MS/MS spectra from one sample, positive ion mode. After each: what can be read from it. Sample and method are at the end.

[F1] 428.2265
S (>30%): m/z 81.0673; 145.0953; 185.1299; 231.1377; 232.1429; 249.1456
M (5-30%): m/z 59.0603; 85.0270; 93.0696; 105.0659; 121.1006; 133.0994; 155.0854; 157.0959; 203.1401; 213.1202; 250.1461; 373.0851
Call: C21H34NO8+; most likely C21H30O8 as [M+NH4]+. No structure assigned. Much of the strong signal is not assigned to this ion. Elutes at 14.1 min.

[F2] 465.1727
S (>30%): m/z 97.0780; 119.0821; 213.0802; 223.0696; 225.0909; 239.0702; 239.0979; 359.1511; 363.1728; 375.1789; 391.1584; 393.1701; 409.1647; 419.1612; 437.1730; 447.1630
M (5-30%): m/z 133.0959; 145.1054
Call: Losses from the precursor: H2O to 447.1630. Small ions: 133.0959 C5H13N2O2+. No formula scored well. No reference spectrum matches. Elutes at 14.1 min.

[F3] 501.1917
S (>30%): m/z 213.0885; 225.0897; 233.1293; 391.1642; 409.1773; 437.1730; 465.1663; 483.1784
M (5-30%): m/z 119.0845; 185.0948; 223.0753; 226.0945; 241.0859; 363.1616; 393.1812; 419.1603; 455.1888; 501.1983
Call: Losses from the precursor: H2O to 483.1784, CH2O2 to 455.1888, CH2O2 + H2O to 437.1730. Small ions: 119.0845 C9H11+. Formula candidates: C21H34N4O6PS+ 0.23. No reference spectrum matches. Elutes at 14.2 min.

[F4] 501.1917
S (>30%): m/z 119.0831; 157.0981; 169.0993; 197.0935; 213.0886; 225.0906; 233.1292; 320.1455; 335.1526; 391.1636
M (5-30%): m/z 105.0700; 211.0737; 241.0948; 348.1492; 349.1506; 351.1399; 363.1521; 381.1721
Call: Small ions: 105.0700 C8H9+. No formula scored well. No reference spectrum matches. Elutes at 14.2 min.

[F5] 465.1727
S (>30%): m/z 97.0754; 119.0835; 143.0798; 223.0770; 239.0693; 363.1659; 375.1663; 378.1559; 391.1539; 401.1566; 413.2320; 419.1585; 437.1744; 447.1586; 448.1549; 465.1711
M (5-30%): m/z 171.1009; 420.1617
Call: Losses from the precursor: CH2O2 + H2O to 401.1566. Small ions: 97.0754 C5H9N2+. Formula candidates: C22H26N4NaO6+ 0.08. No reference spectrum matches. Elutes at 14.2 min.

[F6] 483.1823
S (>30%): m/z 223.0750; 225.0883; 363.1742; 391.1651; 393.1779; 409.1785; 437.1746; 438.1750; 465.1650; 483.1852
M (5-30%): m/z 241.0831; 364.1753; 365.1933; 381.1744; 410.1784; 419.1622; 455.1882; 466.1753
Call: Losses from the precursor: CO to 455.1882, CH2O2 to 437.1746. No formula scored well. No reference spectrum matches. Elutes at 14.2 min.

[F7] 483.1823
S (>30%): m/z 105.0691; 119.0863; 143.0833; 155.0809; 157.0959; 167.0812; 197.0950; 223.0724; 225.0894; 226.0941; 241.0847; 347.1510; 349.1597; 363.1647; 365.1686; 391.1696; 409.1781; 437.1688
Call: Small ions: 105.0691 C8H9+. No formula scored well. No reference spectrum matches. Elutes at 14.2 min.

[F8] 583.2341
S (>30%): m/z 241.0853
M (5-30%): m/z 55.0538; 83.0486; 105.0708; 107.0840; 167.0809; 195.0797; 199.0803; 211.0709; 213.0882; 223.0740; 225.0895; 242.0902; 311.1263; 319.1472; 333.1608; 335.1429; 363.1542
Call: Tentative composition C28H39O13+. Elutes at 14.2 min.
Peak formulas, by exact mass: 55.0538 C4H7+; 83.0486 C5H7O+; 107.0840 C8H11+; 195.0797 C14H11O+; 199.0803 C6H15O7+; 223.0740 C15H11O2+; 225.0895 C15H13O2+; 241.0853 C15H13O3+; 311.1263 C19H19O4+; 319.1472 C25H19+

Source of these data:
Species: Sarcandra hainanensis
MS platform: 6520B Q-TOF LC/MS
Preparation in this study: Plant extract analysed by UPLC-MS/MS on an Agilent 6520B Q-TOF in positive mode, with separate acquisitions for precursor ranges 200-400, 400-600 and 600-1000.
Material: plant extract
Dataset: UPLC-MS/MS data of Sarcandra hainanensis extract
Accession: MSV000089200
